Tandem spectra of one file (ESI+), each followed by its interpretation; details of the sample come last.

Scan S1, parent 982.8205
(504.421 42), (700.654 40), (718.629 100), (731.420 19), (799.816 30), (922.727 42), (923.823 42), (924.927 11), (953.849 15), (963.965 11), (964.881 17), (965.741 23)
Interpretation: Tentatively the lipid PC 50:2 (C58H112NO8P, [M+H]+). Another ion of the same compound would help confirm this. RT 27.1 min.
Peak assignments: 504.421 C35H54NO+; 718.629 C45H85NO3P+; 923.823 C57H112O6P+ loss of CHNO2

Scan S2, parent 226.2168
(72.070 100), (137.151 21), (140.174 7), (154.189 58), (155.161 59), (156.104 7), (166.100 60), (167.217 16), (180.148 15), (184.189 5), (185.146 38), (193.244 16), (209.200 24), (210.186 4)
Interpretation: Best ion formula, uncertain: C14H28NO+. A better scan would help confirm this. Much of the strong signal is not assigned to this ion. RT 27.1 min.

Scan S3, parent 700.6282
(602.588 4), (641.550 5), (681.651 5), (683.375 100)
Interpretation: Best ion formula, uncertain: C42H86NO4S+. A better scan would help confirm this. Much of the strong signal is not assigned to this ion. RT 27.2 min.

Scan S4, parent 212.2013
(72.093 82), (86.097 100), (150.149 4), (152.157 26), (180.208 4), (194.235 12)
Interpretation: Best ion formula, uncertain: C13H26NO+. A better scan would help confirm this. RT 27.2 min.
Peak assignments: 86.097 C5H12N+ loss of C8H14O

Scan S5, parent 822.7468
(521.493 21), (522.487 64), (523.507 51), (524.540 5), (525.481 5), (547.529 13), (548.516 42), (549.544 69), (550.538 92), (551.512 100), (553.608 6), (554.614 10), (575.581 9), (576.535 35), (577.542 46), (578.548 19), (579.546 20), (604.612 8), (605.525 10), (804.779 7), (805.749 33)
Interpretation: Best ion formula, uncertain: C51H98NO6+. The selected precursor is its M+2 isotope peak. RT 27.3 min.

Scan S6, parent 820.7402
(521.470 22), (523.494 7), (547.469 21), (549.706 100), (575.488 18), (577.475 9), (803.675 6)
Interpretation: Best ion formula, uncertain: C51H98NO6+. Much of the strong signal is not assigned to this ion. RT 27.4 min.

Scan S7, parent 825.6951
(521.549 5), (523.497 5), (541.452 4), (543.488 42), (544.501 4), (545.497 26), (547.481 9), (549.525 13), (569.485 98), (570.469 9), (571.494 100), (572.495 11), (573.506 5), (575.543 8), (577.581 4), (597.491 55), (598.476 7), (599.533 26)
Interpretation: Ion formula C51H94NaO6+; adduct and structure open. A better scan would help confirm this. RT 27.5 min.

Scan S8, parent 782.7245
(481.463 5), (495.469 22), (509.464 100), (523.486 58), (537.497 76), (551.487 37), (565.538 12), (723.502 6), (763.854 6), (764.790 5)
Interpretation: Ion formula C48H96NO6+; adduct and structure open. RT 27.5 min.

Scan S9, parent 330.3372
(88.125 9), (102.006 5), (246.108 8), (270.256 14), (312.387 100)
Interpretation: Best ion formula, uncertain: C20H44NO2+. Much of the strong signal is not assigned to this ion. RT 27.5 min.

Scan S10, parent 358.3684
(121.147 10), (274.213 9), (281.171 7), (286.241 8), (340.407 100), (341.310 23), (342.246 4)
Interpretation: Best ion formula, uncertain: C22H48NO2+. RT 27.5 min.

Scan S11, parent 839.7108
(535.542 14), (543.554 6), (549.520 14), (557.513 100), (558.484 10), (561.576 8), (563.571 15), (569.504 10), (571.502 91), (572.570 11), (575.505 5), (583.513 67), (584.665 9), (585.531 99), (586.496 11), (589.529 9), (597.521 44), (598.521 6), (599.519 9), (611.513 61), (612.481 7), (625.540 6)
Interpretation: Ion formula C52H96NaO6+; adduct and structure open. Another ion of the same compound would help confirm this. RT 27.6 min.

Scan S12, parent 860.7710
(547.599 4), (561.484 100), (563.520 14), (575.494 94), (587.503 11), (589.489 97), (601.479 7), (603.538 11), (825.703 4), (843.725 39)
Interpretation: Ion formula C54H102NO6+; adduct and structure open. RT 27.6 min.

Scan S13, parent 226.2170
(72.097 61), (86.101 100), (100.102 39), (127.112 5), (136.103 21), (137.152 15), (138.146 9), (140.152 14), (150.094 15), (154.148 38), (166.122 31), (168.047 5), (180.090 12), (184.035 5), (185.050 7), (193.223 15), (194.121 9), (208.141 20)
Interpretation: Best ion formula, uncertain: C14H28NO+. A better scan would help confirm this. Much of the strong signal is not assigned to this ion. RT 27.7 min.

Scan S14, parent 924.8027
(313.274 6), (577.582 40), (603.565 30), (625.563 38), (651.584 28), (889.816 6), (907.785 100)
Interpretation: Ion formula C59H106NO6+; adduct and structure open. A better scan would help confirm this. RT 27.7 min.

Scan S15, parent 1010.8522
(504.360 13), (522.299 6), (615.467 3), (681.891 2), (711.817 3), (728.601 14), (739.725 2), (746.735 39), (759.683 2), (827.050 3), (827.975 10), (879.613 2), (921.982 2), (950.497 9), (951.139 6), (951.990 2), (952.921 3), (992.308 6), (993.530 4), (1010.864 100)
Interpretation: Best ion formula, uncertain: C60H117NO8P+. RT 27.7 min.

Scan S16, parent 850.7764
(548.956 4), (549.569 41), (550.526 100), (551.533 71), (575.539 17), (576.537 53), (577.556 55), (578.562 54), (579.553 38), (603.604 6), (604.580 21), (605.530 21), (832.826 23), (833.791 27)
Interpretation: Best ion formula, uncertain: C53H102NO6+. The selected precursor is its M+2 isotope peak. RT 27.8 min.

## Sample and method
Sample origin: Homo sapiens
MS platform: LTQ Orbitrap Velos
Sample: material: cells; time: 48 h; treatment: viral protein orf10 plasmid; strain: HEK293T
Study: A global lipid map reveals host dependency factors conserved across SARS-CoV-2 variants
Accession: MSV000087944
